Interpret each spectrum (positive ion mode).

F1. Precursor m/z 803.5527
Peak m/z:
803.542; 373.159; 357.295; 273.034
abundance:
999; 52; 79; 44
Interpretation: Ion formula probably C48H76NaO8+. A better scan would help confirm this. Observed at 7.7 min.

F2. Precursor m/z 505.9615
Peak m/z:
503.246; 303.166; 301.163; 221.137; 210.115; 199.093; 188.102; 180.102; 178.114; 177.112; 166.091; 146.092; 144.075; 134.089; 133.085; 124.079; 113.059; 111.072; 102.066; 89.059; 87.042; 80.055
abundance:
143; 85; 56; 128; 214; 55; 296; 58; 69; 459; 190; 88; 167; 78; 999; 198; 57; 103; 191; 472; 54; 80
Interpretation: Fragments with one fitting formula: 144.075 C5H10N3O2+, 89.059 C4H9O2+. Possible markers: 89.059 (polyethylene glycol unit). Observed at 4.3 min.

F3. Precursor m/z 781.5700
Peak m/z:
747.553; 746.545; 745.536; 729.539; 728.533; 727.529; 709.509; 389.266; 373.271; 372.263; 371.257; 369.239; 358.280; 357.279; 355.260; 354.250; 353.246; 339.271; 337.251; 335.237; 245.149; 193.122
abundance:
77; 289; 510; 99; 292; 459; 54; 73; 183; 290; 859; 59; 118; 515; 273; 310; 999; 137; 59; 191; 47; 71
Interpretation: Ion C48H77O8+, likely [M+H]+ of C48H76O8; structure open. Likely class: Steroids and steroid derivatives. Observed at 7.8 min.
Assigned peaks: 337.251: C24H33O+; 353.246: C24H33O2+; 355.260: C24H35O2+; 369.239: C24H33O3+; 371.257: C24H35O3+; 372.263: C24H36O3+•; 373.271: C24H37O3+; 389.266: C24H37O4+; 728.533: C48H72O5+•; 745.536: C48H73O6+ (2 H2O lost); 746.545: C48H74O6+•
Candidates for C48H76O8 [M+H]+, with the chance of each: CC(CCC(=O)O)C1CCC2C3C(O)CC4CC(OC(=O)CCC(C)C5CCC6C7C(=O)CC8CC(O)CCC8(C)C7CC(O)C56C)CCC4(C)C3CCC12C (in silico) 0.14; other 0.86

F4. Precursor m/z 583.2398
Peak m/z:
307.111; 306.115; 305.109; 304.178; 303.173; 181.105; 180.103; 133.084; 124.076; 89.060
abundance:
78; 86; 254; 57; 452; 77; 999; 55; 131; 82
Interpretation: Tentative formulas, best first: C31H34F3N4O2S+ (89% of fragment height). Fragments with one fitting formula: 124.076 C7H10NO+. Observed at 4.2 min.

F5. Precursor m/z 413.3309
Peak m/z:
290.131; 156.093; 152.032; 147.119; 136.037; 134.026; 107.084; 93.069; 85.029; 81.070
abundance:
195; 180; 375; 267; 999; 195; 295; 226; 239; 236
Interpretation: Fragments with one fitting formula: 107.084 C8H11+, 93.069 C7H9+, 81.070 C6H9+. Observed at 8.0 min.

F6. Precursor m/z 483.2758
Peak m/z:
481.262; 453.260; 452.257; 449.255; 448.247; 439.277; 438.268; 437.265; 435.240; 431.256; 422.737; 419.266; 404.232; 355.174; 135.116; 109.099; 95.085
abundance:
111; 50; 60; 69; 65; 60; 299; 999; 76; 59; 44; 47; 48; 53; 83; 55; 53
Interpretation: Fragments with one fitting formula: 135.116 C10H15+, 95.085 C7H11+. Observed at 6.0 min.

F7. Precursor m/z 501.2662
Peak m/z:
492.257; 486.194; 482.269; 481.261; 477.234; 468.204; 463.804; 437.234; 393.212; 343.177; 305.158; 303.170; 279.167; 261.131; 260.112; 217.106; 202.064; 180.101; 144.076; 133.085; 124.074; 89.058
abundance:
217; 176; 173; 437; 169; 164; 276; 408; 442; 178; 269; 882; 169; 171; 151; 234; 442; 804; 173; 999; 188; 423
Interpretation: Fragments with one fitting formula: 144.076 C5H10N3O2+, 133.085 C6H13O3+. Possible markers: 133.085 (polyethylene glycol unit). Observed at 4.0 min.

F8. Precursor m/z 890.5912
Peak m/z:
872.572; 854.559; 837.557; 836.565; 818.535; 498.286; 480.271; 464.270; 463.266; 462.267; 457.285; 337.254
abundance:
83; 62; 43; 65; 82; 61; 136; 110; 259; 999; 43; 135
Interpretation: Ion C50H84NO10S+, likely [M+H]+ of C50H83NO10S; structure open. Observed at 7.3 min.
Assigned peaks: 337.254: C21H37OS+; 457.285: C35H37+; 462.267: C22H40NO9+; 463.266: C26H39O7+; 498.286: C26H44NO6S+; 818.535: C50H76NO6S+ (H8O4 lost)

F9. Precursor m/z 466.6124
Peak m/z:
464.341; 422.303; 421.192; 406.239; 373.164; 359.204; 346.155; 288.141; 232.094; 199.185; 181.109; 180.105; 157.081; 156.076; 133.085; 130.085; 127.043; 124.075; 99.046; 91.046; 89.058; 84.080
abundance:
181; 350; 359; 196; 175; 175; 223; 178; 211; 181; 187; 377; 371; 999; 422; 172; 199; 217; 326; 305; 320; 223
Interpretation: Fragments with one fitting formula: 133.085 C6H13O3+, 84.080 C5H10N+. Possible markers: 133.085 (polyethylene glycol unit), 84.080 (lysine or pipecolate immonium). Observed at 4.0 min.

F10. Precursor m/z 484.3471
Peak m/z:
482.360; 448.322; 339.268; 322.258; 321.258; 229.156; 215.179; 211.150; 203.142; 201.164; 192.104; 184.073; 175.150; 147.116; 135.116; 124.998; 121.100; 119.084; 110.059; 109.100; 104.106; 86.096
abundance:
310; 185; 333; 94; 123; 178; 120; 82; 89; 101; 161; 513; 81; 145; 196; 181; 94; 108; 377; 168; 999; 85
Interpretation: Fragments with one fitting formula: 147.116 C11H15+, 135.116 C10H15+, 121.100 C9H13+, 119.084 C9H11+, 109.100 C8H13+, 104.106 C5H14NO+, 86.096 C5H12N+. Possible markers: 104.106 (choline). Observed at 6.7 min.

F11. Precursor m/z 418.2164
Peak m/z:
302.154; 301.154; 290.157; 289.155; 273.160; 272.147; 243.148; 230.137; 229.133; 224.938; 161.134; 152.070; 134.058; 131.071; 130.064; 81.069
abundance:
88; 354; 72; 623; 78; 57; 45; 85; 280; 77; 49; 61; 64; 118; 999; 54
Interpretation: Ion C25H28N3O3+, likely [M+H]+ of C25H27N3O3; structure open. Observed at 5.4 min.
Assigned peaks: 81.069: C6H9+; 130.064: C9H8N+; 134.058: C8H8NO+; 152.070: C8H10NO2+; 229.133: C14H17N2O+ (C11H11NO2 lost); 243.148: C15H19N2O+ (C10H9NO2 lost); 289.155: C19H19N3+•; 301.154: C17H21N2O3+ (C8H7N lost)

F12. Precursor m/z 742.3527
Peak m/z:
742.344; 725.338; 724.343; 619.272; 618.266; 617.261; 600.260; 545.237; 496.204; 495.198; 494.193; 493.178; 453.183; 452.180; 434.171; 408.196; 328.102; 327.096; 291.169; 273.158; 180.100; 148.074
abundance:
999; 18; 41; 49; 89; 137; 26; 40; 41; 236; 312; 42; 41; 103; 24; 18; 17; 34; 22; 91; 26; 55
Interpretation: No confident match or formula. Observed at 4.4 min.

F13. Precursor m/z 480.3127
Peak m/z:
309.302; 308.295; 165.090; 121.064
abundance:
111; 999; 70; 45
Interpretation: Composition C23H47NO7P+; not identified further. Observed at 6.5 min.

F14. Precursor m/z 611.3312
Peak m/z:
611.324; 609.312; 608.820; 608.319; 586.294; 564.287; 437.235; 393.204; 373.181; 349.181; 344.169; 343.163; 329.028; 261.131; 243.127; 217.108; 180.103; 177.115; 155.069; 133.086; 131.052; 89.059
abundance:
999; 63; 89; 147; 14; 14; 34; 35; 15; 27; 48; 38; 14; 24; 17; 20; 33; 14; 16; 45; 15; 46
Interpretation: Fragments with one fitting formula: 155.069 C8H11O3+, 133.086 C6H13O3+, 89.059 C4H9O2+. Possible markers: 133.086 (polyethylene glycol unit), 89.059 (polyethylene glycol unit). Observed at 3.8 min.

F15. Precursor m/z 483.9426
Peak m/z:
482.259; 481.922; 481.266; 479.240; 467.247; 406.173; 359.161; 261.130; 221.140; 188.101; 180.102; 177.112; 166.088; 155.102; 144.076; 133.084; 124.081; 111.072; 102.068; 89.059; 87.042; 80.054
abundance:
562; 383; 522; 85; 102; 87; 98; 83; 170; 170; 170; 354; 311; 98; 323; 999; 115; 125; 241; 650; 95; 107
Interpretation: Fragments with one fitting formula: 89.059 C4H9O2+. Possible markers: 89.059 (polyethylene glycol unit). Observed at 4.3 min.

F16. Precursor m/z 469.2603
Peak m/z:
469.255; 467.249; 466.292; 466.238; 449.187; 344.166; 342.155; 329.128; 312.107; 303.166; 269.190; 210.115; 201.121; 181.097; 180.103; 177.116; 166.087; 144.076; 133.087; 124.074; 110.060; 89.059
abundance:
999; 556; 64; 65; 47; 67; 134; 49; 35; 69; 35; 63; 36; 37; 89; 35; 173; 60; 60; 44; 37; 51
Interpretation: Fragments with one fitting formula: 110.060 C6H8NO+, 89.059 C4H9O2+. Observed at 4.2 min.

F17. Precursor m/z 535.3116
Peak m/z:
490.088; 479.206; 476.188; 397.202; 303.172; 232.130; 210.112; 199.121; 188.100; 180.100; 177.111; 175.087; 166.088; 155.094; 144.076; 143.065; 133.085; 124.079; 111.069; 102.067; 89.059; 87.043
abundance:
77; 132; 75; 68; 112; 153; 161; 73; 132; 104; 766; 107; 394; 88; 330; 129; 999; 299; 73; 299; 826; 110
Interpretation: Fragments with one fitting formula: 89.059 C4H9O2+, 87.043 C4H7O2+. Possible markers: 89.059 (polyethylene glycol unit). Observed at 4.4 min.

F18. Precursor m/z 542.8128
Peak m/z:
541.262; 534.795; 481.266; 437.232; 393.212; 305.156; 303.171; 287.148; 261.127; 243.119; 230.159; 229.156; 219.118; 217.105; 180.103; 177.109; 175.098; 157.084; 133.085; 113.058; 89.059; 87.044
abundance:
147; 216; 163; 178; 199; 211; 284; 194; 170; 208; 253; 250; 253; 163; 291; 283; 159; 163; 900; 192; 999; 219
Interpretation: Fragments with one fitting formula: 133.085 C6H13O3+, 89.059 C4H9O2+, 87.044 C4H7O2+. Possible markers: 133.085 (polyethylene glycol unit), 89.059 (polyethylene glycol unit). Observed at 3.7 min.

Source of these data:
Organism: Homo sapiens
Acquired on: maXis
Preparation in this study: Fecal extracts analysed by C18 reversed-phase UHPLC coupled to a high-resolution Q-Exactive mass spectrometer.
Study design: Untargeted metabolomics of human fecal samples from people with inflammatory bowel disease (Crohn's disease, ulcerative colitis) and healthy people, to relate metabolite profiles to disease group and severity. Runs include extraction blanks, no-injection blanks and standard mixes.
Material: feces
Clinical group: ulcerative colitis
Title: IBD Severity Part 2 Human Samples
MassIVE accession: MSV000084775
